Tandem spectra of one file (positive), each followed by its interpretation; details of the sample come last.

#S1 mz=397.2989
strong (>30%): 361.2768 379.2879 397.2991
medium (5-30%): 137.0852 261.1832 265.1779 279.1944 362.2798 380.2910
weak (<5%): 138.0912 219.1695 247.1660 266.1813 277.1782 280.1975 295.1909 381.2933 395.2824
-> Neutral losses: H2O to 379.2879, 2 H2O to 361.2768. Tentative formulas, best first: C22H42N2O2P+ 0.10. Elutes at 3.6 min.

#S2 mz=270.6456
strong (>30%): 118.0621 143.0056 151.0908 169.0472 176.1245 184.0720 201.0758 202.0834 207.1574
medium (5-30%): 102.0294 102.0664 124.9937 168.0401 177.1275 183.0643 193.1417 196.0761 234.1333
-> No confident match or formula. Elutes at 3.6 min.

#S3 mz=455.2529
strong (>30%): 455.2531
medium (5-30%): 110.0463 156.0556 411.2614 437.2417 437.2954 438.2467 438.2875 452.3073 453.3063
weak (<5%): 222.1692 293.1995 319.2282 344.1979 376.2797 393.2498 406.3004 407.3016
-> Neutral losses: H2O to 437.2417, CO2 to 411.2614, C6H10O5 to 293.1995. Elutes at 3.6 min.

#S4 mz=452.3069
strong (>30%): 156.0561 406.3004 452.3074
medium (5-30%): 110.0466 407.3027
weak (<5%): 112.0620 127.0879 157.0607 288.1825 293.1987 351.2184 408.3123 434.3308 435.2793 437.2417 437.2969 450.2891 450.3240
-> Neutral losses: CH2O2 to 406.3004. Elutes at 3.7 min.

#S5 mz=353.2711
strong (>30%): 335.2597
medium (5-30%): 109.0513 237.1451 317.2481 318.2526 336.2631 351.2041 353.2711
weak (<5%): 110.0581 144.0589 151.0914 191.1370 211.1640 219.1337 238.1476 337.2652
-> Neutral losses: H2O to 335.2597, 2 H2O to 317.2481. Tentative formulas, best first: C21H37O4+ 0.49. Elutes at 3.7 min.

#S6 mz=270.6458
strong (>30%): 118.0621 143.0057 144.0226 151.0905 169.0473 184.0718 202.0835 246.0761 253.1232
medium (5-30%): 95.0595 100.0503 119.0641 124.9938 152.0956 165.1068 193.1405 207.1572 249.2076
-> No annotation. Elutes at 3.7 min.

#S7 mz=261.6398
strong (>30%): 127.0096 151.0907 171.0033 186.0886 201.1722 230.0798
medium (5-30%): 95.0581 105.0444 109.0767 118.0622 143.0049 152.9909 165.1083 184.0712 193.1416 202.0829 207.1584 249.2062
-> Unassigned. Elutes at 3.7 min.

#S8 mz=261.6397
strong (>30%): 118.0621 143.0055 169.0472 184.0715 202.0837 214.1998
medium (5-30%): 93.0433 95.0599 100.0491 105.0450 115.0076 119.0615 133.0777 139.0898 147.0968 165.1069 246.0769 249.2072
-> No annotation. Elutes at 3.8 min.

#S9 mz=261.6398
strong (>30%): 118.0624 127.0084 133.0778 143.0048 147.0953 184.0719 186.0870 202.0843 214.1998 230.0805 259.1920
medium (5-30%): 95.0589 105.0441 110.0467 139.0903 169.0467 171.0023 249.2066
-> Unknown. Elutes at 3.8 min.

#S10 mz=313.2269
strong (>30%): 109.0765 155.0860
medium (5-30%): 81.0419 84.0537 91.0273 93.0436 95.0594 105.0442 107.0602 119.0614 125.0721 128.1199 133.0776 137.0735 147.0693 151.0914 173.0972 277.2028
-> Low-mass fragments fit 155.0860 C12H11+, 109.0765 C6H9N2+, 107.0602 C6H7N2+, 105.0442 C6H5N2+. Tentative formulas, best first: C20H29N2O+ 0.11. Elutes at 3.8 min.

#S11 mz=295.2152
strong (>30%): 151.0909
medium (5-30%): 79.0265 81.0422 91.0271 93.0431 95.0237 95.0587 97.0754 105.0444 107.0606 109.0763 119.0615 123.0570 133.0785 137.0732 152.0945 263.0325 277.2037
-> Neutral losses: H2O to 277.2037. Low-mass fragments fit 109.0763 C6H9N2+, 107.0606 C6H7N2+, 105.0444 C6H5N2+, 97.0754 C5H9N2+, 95.0237 C4H3N2O+. Elutes at 3.9 min.

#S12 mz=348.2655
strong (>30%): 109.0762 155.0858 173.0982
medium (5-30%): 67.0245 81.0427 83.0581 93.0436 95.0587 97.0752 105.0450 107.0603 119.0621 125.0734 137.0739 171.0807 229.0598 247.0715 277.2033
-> Best ion formula, uncertain: C20H34N3O2+. This ion alone may not settle the call. (p = 0.55). Elutes at 3.9 min.

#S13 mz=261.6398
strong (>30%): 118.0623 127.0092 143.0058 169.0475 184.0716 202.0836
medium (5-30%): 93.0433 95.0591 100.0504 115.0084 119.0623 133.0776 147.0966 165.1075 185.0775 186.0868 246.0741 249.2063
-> Unknown. Elutes at 3.9 min.

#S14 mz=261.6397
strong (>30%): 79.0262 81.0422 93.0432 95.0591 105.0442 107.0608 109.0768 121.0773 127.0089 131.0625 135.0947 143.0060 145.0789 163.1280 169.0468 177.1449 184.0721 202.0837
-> Not annotated. Elutes at 3.9 min.

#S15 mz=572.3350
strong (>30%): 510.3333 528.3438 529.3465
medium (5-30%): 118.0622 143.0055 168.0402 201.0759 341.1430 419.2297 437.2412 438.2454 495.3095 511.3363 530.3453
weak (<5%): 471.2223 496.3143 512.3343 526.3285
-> Neutral losses: CO2 to 528.3438. Low-mass fragments fit 168.0402 C6H6N3O3+. Elutes at 3.9 min.

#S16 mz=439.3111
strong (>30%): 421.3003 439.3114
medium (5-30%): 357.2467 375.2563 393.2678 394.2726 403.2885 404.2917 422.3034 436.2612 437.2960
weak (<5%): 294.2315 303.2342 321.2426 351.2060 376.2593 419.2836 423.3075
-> Neutral losses: H2O to 421.3003, 2 H2O to 403.2885, C2H6O to 393.2678. Tentative formulas, best first: C23H43N4O2S+ 0.12. Elutes at 3.9 min.

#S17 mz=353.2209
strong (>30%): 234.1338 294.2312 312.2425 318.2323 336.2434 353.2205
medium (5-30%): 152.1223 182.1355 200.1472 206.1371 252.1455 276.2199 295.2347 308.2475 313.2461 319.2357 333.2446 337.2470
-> Best ion formula, uncertain: C20H30N2NaO2+. A better scan would help confirm this. Elutes at 4.0 min.

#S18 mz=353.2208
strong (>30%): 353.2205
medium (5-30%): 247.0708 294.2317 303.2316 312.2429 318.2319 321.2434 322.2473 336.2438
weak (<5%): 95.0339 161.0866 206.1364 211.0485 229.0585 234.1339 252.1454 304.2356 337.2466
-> Best ion formula, uncertain: C20H30N2NaO2+. A better scan would help confirm this. Elutes at 4.0 min.

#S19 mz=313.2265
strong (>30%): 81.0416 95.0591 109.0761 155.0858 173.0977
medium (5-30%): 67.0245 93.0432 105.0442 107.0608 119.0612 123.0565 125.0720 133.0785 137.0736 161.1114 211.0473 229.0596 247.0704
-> Low-mass fragments fit 155.0858 C12H11+, 109.0761 C6H9N2+, 107.0608 C6H7N2+, 105.0442 C6H5N2+. Elutes at 4.0 min.

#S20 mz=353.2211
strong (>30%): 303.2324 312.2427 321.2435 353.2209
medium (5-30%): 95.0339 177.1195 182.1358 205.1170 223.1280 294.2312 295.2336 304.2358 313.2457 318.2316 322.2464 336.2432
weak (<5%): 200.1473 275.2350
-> Best ion formula, uncertain: C20H30N2NaO2+. A better scan would help confirm this. Much of the strong signal is not assigned to this ion. Elutes at 4.0 min.

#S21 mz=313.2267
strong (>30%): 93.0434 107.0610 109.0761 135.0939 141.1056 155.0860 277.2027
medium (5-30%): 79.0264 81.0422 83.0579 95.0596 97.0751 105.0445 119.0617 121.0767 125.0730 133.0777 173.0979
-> Low-mass fragments fit 155.0860 C12H11+, 109.0761 C6H9N2+, 105.0445 C6H5N2+, 95.0596 C5H7N2+. Elutes at 4.1 min.

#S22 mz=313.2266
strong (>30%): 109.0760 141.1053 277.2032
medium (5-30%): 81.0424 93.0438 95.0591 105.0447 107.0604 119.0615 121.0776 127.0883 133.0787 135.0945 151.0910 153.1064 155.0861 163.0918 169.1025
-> Low-mass fragments fit 155.0861 C12H11+, 109.0760 C6H9N2+, 107.0604 C6H7N2+, 105.0447 C6H5N2+. Elutes at 4.1 min.

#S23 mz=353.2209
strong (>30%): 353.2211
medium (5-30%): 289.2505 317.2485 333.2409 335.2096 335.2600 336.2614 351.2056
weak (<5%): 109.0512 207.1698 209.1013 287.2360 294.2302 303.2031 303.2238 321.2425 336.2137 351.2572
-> Neutral losses: H2O to 335.2096. Best ion formula, uncertain: C20H30N2NaO2+. A better scan would help confirm this. Elutes at 4.1 min.

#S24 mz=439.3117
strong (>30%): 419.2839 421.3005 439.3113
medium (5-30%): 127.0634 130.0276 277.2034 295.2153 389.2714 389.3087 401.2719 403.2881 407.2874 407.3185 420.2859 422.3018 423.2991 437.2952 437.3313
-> Neutral losses: H2O to 421.3005, 2 H2O to 403.2881. Elutes at 4.1 min.

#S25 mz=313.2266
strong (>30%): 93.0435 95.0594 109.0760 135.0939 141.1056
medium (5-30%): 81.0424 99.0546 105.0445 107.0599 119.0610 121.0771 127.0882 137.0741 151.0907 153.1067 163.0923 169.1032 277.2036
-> Neutral losses: 2 H2O to 277.2036. Low-mass fragments fit 109.0760 C6H9N2+, 107.0599 C6H7N2+, 105.0445 C6H5N2+, 99.0546 C4H7N2O+. Elutes at 4.1 min.

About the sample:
Species named by the depositors: Several mushrooms species
Instrument: impact HD
Extract: methanol
Setting: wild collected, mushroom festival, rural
Material: mushroom fruiting body tissue
Study: Mount Pisgah Mushrooms 2019 Samples
